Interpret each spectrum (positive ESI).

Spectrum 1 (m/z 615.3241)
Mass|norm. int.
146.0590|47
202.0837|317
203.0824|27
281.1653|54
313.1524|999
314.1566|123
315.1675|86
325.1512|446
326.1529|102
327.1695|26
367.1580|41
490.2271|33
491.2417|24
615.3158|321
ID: [M+Na]+ of C33H44N4O6; best candidate, uncertain: Urobilinogen, CCC1=C(C)C(Cc2[nH]c(Cc3[nH]c(CC4NC(=O)C(C)=C4CC)c(C)c3CCC(=O)O)c(CCC(=O)O)c2C)NC1=O. A better scan would help confirm this. Confidence 0.53. RT 5.7 min.
Peak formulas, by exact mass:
- 146.0590 C9H8NO+
- 281.1653 C18H21N2O+
- 615.3158 C33H44N4NaO6+ (precursor)
Candidates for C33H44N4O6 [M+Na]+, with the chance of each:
- Urobilinogen, CCC1=C(C)C(Cc2[nH]c(Cc3[nH]c(CC4NC(=O)C(C)=C4CC)c(C)c3CCC(=O)O)c(CCC(=O)O)c2C)NC1=O (0.53)
- CCC1=C(C)C(Cc2[nH]c(Cc3[nH]c(CC4NC(=O)C(CC)=C4C)c(C)c3CCC(=O)O)c(CCC(=O)O)c2C)NC1=O (0.06)
- other (0.41)

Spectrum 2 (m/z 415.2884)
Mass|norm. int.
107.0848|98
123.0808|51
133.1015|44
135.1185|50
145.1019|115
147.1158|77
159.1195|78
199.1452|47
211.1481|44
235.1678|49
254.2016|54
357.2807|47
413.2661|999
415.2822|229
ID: Best ion formula, uncertain: C24H40NaO4+. A better scan would help confirm this. RT 6.3 min.

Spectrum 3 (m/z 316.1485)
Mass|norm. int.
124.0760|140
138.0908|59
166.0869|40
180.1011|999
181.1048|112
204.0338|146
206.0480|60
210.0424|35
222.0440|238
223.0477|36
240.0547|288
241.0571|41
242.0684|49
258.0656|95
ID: Likely calcium adduct ion: CaC13H26NO5+. Confidence 0.51. RT 5.8 min.

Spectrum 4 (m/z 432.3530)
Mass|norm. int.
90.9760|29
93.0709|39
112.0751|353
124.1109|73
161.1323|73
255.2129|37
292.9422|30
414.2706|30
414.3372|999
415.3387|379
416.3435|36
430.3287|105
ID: Tentatively CC1CNC2C(C)C3C(CC4C5CCC6CC(O)CCC6(C)C5CCC43C)OC2(O)C1 or a related isomer (C27H45NO3, [M+H]+). Class: Steroids and steroid derivatives. Confidence 0.51. RT 4.8 min.
Peak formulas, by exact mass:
- 112.0751 C6H10NO+
- 124.1109 C8H14N+
- 161.1323 C12H17+
- 414.3372 C27H44NO2+ loss of H2O
Candidates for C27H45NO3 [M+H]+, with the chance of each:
- CC1CNC2C(C)C3C(CC4C5CCC6CC(O)CCC6(C)C5CCC43C)OC2(O)C1 (0.35)
- CC1CNC2(CC1O)OC1CC3C4CCC5CC(O)CCC5(C)C4CCC3(C)C1C2C (0.06)
- Peimine, CC1CCC2N(C1)CC1C3CC4C(CC(O)C5CC(O)CCC54C)C3CCC1C2(C)O (0.03)
- other (0.56)

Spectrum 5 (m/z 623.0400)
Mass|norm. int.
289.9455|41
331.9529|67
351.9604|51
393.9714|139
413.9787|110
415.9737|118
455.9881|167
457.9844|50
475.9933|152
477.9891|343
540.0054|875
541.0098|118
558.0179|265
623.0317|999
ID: Likely inorganic or metal-containing ion. A better scan would help confirm this. Confidence 0.74. RT 0.6 min.

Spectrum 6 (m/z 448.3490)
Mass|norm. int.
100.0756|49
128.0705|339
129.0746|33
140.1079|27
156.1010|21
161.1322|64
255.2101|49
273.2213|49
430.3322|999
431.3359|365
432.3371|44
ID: The ion is C27H46NO4+. Class: Steroids and steroid derivatives. A better scan would help confirm this. Confidence 0.93. RT 4.5 min.
Peak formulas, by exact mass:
- 100.0756 C5H10NO+
- 128.0705 C6H10NO2+
- 161.1322 C12H17+
- 255.2101 C19H27+
- 273.2213 C19H29O+
- 430.3322 C27H44NO3+ loss of H2O

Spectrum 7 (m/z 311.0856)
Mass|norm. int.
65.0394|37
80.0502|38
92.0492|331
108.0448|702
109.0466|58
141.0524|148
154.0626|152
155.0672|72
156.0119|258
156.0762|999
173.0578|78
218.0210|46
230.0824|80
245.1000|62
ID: [M+H]+ of C12H14N4O4S; best candidate, uncertain: Sulfadimethoxine, COc1cc(NS(=O)(=O)c2ccc(N)cc2)nc(OC)n1. A better scan would help confirm this. Confidence 0.57. RT 4.3 min.
Peak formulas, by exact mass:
- 92.0492 C6H6N+
- 108.0448 C6H6NO+
- 156.0119 C6H6NO2S+
- 156.0762 C6H10N3O2+
- 245.1000 C12H13N4O2+ loss of H2O2S
Candidates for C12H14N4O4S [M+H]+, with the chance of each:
- Sulfadimethoxine, COc1cc(NS(=O)(=O)c2ccc(N)cc2)nc(OC)n1 (0.57)
- sulphamoprine, COc1cc(OC)nc(NS(=O)(=O)c2ccc(N)cc2)n1 (0.07)
- Sulfadoxine, COc1ncnc(NS(=O)(=O)c2ccc(N)cc2)c1OC (0.04)
- other (0.32)

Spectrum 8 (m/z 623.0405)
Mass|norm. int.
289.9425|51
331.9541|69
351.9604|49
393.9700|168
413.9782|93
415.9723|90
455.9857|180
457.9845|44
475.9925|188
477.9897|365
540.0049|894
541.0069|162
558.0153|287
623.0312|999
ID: Likely inorganic or metal-containing ion. A better scan would help confirm this. Confidence 0.73. RT 0.1 min.

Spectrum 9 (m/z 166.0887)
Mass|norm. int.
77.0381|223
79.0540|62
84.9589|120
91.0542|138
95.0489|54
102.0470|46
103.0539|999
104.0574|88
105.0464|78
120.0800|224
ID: Tentatively Phenylalanine, NC(Cc1ccccc1)C(=O)O or a related isomer (C9H11NO2, [M+H]+). Confidence 0.52. RT 1.0 min.
Peak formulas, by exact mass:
- 77.0381 C6H5+ loss of C3H7NO2
- 79.0540 C6H7+ loss of C3H5NO2
- 91.0542 C7H7+ loss of C2H5NO2
- 95.0489 C6H7O+ loss of C3H5NO
- 103.0539 C8H7+ loss of CH5NO2
- 120.0800 C8H10N+ loss of CH2O2
Candidates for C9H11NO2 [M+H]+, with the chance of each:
- Phenylalanine, NC(Cc1ccccc1)C(=O)O (0.34)
- other (0.66)

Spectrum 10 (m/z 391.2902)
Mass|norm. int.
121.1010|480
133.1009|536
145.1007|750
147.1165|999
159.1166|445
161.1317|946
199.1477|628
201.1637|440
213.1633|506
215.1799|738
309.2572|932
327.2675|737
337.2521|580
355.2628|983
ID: Likely formula C24H38O4 ([M+H]+, ion C24H39O4+). Class: Steroids and steroid derivatives. Confidence 0.84. RT 5.8 min.
Peak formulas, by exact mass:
- 121.1010 C9H13+
- 133.1009 C10H13+
- 145.1007 C11H13+
- 147.1165 C11H15+
- 159.1166 C12H15+
- 161.1317 C12H17+
- 199.1477 C15H19+
- 201.1637 C15H21+
- 213.1633 C16H21+
- 215.1799 C16H23+
- 309.2572 C23H33+ loss of CH6O4
- 327.2675 C23H35O+ loss of CH2O2 + H2O
- 337.2521 C24H33O+ loss of 3 H2O
- 355.2628 C24H35O2+ loss of 2 H2O
Candidates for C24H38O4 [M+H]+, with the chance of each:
- 3alpha,12beta-Dihydroxy-5beta-chol-9(11)-en-24-oic Acid, CC(CCC(=O)O)C1CCC2C3CCC4CC(O)CCC4(C)C3=CC(O)C12C (0.30)
- 7beta-Hydroxy-12-oxo-5beta-cholan-24-oic Acid, CC(CCC(=O)O)C1CCC2C3C(O)CC4CCCCC4(C)C3CC(=O)C12C (0.08)
- 3a,7k-chenodeoxy-cholic-acid, CC(CCC(=O)O)C1CCC2C3C(=O)CC4CC(O)CCC4(C)C3CCC12C (0.05)
- CC(CC(O)C(=O)O)C1CCC2C3CCC4CCCCC4(C)C3CC(=O)C12C (0.04)
- other (0.53)

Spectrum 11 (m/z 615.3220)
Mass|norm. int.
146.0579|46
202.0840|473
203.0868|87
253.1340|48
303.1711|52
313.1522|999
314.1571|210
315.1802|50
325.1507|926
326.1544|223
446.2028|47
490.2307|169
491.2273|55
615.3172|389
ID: [M+Na]+ of C33H44N4O6; best candidate, uncertain: Urobilinogen, CCC1=C(C)C(Cc2[nH]c(Cc3[nH]c(CC4NC(=O)C(C)=C4CC)c(C)c3CCC(=O)O)c(CCC(=O)O)c2C)NC1=O. A better scan would help confirm this. Confidence 0.54. RT 5.6 min.
Peak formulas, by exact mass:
- 253.1340 C16H17N2O+
- 615.3172 C33H44N4NaO6+ (precursor)
Candidates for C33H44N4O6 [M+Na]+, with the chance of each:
- Urobilinogen, CCC1=C(C)C(Cc2[nH]c(Cc3[nH]c(CC4NC(=O)C(C)=C4CC)c(C)c3CCC(=O)O)c(CCC(=O)O)c2C)NC1=O (0.54)
- CCC1=C(C)C(Cc2[nH]c(Cc3[nH]c(CC4NC(=O)C(CC)=C4C)c(C)c3CCC(=O)O)c(CCC(=O)O)c2C)NC1=O (0.06)
- other (0.40)

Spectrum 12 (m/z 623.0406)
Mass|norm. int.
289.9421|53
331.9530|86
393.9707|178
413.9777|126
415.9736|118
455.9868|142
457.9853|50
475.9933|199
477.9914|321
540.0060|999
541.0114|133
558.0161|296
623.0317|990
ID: Likely inorganic or metal-containing ion. A better scan would help confirm this. Confidence 0.75. RT 1.1 min.

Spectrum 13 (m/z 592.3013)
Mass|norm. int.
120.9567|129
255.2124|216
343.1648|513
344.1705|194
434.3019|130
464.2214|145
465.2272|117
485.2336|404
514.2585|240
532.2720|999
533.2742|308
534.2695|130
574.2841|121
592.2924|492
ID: Likely formula C29H47NO8S ([M+Na]+, ion C29H47NNaO8S+). Confidence 0.81. RT 4.6 min.
Peak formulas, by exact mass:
- 120.9567 C2HO4S+
- 255.2124 C16H31S+
- 574.2841 C29H45NNaO7S+ loss of H2O
- 592.2924 C29H47NNaO8S+ (precursor)

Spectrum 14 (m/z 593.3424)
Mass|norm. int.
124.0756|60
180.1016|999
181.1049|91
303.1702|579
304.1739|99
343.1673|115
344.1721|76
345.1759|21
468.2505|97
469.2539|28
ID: Best ion formula, uncertain: C33H45N4O6+. A better scan would help confirm this. Confidence 0.74. RT 5.7 min.
Peak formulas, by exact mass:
- 124.0756 C7H10NO+
- 180.1016 C10H14NO2+
- 344.1721 C22H22N3O+
Candidates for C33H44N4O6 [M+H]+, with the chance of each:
- Urobilinogen, CCC1=C(C)C(Cc2[nH]c(Cc3[nH]c(CC4NC(=O)C(C)=C4CC)c(C)c3CCC(=O)O)c(CCC(=O)O)c2C)NC1=O (0.39)
- CCC1=C(C)C(Cc2[nH]c(Cc3[nH]c(CC4NC(=O)C(CC)=C4C)c(C)c3CCC(=O)O)c(CCC(=O)O)c2C)NC1=O (0.04)
- other (0.57)

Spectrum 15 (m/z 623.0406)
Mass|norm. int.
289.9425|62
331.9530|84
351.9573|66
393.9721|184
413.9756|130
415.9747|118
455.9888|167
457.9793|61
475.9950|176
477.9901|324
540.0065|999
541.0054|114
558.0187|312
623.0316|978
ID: Likely inorganic or metal-containing ion. A better scan would help confirm this. Confidence 0.76. RT 1.7 min.

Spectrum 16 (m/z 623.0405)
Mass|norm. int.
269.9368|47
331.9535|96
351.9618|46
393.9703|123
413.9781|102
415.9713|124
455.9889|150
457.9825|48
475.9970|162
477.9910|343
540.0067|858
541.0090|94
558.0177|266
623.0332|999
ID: Likely inorganic or metal-containing ion. A better scan would help confirm this. Confidence 0.74. RT 0.0 min.

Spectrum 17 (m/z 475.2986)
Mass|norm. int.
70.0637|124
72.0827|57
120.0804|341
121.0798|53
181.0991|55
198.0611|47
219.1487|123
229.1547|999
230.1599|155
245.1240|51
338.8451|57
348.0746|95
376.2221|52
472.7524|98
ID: Best ion formula, uncertain: C25H39N4O5+. A better scan would help confirm this. Confidence 0.69. RT 4.0 min.
Peak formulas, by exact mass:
- 70.0637 C4H8N+
- 120.0804 C8H10N+
- 181.0991 C14H13+
- 219.1487 C13H19N2O+
- 229.1547 C11H21N2O3+
- 245.1240 C9H17N4O4+
- 376.2221 C20H30N3O4+ loss of C5H9NO
Candidates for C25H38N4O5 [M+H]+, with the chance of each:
- CCC(C)C(NC(=O)C1CCCN1C(=O)C(Cc1ccccc1)NC(=O)C(N)C(C)C)C(=O)O (in silico) (0.08)
- CC(C)CC(NC(=O)C1CCCN1C(=O)C(Cc1ccccc1)NC(=O)C(N)C(C)C)C(=O)O (in silico) (0.03)
- other (0.89)

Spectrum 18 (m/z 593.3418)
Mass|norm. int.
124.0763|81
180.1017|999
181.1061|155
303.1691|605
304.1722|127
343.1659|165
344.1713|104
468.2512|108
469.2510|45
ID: Best ion formula, uncertain: C33H45N4O6+. A better scan would help confirm this. Confidence 0.65. RT 5.6 min.
Peak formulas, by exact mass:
- 124.0763 C7H10NO+
- 180.1017 C10H14NO2+
- 303.1691 C17H23N2O3+
Candidates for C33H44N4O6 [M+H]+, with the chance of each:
- Urobilinogen, CCC1=C(C)C(Cc2[nH]c(Cc3[nH]c(CC4NC(=O)C(C)=C4CC)c(C)c3CCC(=O)O)c(CCC(=O)O)c2C)NC1=O (0.34)
- CCC1=C(C)C(Cc2[nH]c(Cc3[nH]c(CC4NC(=O)C(CC)=C4C)c(C)c3CCC(=O)O)c(CCC(=O)O)c2C)NC1=O (0.03)
- other (0.63)

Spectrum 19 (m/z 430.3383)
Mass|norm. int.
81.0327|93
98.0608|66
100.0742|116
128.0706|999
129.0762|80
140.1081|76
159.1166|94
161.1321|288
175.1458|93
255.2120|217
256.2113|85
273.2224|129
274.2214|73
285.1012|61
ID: Best ion formula, uncertain: C27H44NO3+. A better scan would help confirm this. Confidence 0.83. RT 4.5 min.
Peak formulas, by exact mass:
- 81.0327 C5H5O+
- 98.0608 C5H8NO+
- 100.0742 C5H10NO+
- 128.0706 C6H10NO2+
- 140.1081 C8H14NO+
- 159.1166 C12H15+
- 161.1321 C12H17+
- 175.1458 C13H19+
- 255.2120 C19H27+
- 273.2224 C19H29O+

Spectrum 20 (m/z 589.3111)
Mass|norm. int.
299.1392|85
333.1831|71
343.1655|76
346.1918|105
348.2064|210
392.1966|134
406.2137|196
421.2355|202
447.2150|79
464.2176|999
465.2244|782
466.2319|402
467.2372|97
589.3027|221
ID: Best ion formula, uncertain: C33H41N4O6+. A better scan would help confirm this. Confidence 0.82. RT 4.8 min.
Peak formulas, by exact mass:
- 348.2064 C22H26N3O+
- 447.2150 C28H31O5+
- 465.2244 C28H33O6+
- 589.3027 C33H41N4O6+ (precursor)

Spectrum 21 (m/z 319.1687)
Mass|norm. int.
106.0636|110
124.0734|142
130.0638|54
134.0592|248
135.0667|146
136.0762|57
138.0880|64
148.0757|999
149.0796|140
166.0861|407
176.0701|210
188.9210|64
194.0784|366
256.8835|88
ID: Likely formula C17H22N2O4 ([M+H]+, ion C17H23N2O4+). Confidence 0.86. RT 4.1 min.
Peak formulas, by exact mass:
- 106.0636 C7H8N+
- 124.0734 C7H10NO+
- 130.0638 C9H8N+
- 134.0592 C8H8NO+
- 136.0762 C8H10NO+
- 148.0757 C9H10NO+
- 166.0861 C9H12NO2+
- 176.0701 C10H10NO2+
- 194.0784 C10H12NO3+

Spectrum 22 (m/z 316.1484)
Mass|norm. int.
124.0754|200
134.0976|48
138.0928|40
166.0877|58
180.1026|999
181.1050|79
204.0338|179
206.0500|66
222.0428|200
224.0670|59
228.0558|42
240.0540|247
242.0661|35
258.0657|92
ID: Likely calcium adduct ion: CaC13H26NO5+. Confidence 0.51. RT 5.7 min.

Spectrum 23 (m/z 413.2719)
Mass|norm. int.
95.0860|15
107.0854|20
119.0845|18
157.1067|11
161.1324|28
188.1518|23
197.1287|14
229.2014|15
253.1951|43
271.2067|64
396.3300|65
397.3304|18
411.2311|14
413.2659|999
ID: The ion is C24H38NaO4+. Class: Steroids and steroid derivatives. Another ion of the same compound would help confirm this. Confidence 0.97. RT 5.8 min.
Peak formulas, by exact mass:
- 95.0860 C7H11+
- 107.0854 C8H11+
- 119.0845 C9H11+
- 161.1324 C12H17+
- 253.1951 C19H25+
- 271.2067 C19H27O+
- 413.2659 C24H38NaO4+ (precursor)

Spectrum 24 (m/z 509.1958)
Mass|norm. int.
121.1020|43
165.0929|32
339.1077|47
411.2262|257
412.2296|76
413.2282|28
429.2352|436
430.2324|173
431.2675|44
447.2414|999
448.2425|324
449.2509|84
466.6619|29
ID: Best ion formula, uncertain: C24H38KO7S+. Another ion of the same compound would help confirm this. Much of the strong signal is not assigned to this ion. RT 5.2 min.

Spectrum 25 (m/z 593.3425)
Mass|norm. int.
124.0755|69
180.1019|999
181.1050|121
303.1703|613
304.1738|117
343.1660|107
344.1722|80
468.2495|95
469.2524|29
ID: Best ion formula, uncertain: C33H45N4O6+. A better scan would help confirm this. Confidence 0.74. RT 5.7 min.
Peak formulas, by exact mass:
- 124.0755 C7H10NO+
- 180.1019 C10H14NO2+
- 344.1722 C22H22N3O+
Candidates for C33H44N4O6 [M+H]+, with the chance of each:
- Urobilinogen, CCC1=C(C)C(Cc2[nH]c(Cc3[nH]c(CC4NC(=O)C(C)=C4CC)c(C)c3CCC(=O)O)c(CCC(=O)O)c2C)NC1=O (0.30)
- CCC1=C(C)C(Cc2[nH]c(Cc3[nH]c(CC4NC(=O)C(CC)=C4C)c(C)c3CCC(=O)O)c(CCC(=O)O)c2C)NC1=O (0.09)
- other (0.61)

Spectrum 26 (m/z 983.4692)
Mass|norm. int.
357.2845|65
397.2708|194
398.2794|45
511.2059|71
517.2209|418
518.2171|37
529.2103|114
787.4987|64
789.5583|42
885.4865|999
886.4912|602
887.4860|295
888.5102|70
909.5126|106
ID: Best ion formula, uncertain: C48H80KO14S2+. Another ion of the same compound would help confirm this. Confidence 0.88. RT 5.5 min.
Peak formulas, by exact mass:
- 357.2845 C21H41O2S+

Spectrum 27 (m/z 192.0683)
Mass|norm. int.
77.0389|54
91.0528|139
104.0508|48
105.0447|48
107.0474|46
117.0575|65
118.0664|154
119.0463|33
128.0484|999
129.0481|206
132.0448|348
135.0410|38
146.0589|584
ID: Likely calcium adduct ion: CaC7H12N4+. Confidence 0.59. RT 3.3 min.

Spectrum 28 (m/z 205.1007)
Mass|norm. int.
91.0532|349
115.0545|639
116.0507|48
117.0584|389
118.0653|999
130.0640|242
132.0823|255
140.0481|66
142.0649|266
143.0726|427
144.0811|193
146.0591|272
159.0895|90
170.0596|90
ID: [M+H]+ of C11H12N2O2; best candidate, uncertain: Tryptophan, NC(Cc1c[nH]c2ccccc12)C(=O)O. Confidence 0.51. RT 2.5 min.
Peak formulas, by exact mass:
- 91.0532 C7H7+
- 115.0545 C9H7+ loss of C2H6N2O2
- 116.0507 C8H6N+ loss of C3H7NO2
- 118.0653 C8H8N+ loss of C3H5NO2
- 130.0640 C9H8N+ loss of C2H5NO2
- 140.0481 C10H6N+ loss of CH7NO2
- 142.0649 C10H8N+ loss of CH5NO2
- 144.0811 C10H10N+ loss of CH3NO2
- 146.0591 C9H8NO+ loss of C2H5NO
- 159.0895 C10H11N2+ loss of CH2O2
- 170.0596 C11H8NO+ loss of H2O + NH3
Candidates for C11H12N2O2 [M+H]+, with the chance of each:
- Tryptophan, NC(Cc1c[nH]c2ccccc12)C(=O)O (0.51)
- other (0.49)

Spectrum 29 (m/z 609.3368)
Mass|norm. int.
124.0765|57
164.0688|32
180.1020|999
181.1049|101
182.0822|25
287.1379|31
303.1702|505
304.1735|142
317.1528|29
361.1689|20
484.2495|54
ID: Best ion formula, uncertain: C33H45N4O7+. A better scan would help confirm this. Confidence 0.72. RT 4.7 min.
Peak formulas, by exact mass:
- 124.0765 C7H10NO+
- 180.1020 C10H14NO2+
- 484.2495 C31H34NO4+
Candidates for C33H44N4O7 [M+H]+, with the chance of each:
- CCC1=C(C)C(Cc2[nH]c(Cc3[nH]c(CC4NC(=O)C(C)=C4CCO)c(C)c3CCC(=O)O)c(CCC(=O)O)c2C)NC1=O (0.19)
- CC=C1C(=O)NC(Cc2[nH]c(Cc3[nH]c(=CC4NC(=O)C(C)C4CC)c(=CO)c3CCC(=O)O)c(CCC(=O)O)c2C)C1C (0.03)
- CCC1C(=O)NC(Cc2[nH]c(Cc3[nH]c(C=C4NC(=O)C(C)C4CC)c(C)c3CCC(=O)O)c(CCC(=O)O)c2C)C1=CO (0.03)
- other (0.75)

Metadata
Species: Homo sapiens
Acquired on: maXis
Preparation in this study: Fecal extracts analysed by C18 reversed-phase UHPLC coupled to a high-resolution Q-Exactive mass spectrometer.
Sample metadata: material: feces; clinical group: ulcerative colitis
Study: IBD Severity Part 2 Human Samples
Repository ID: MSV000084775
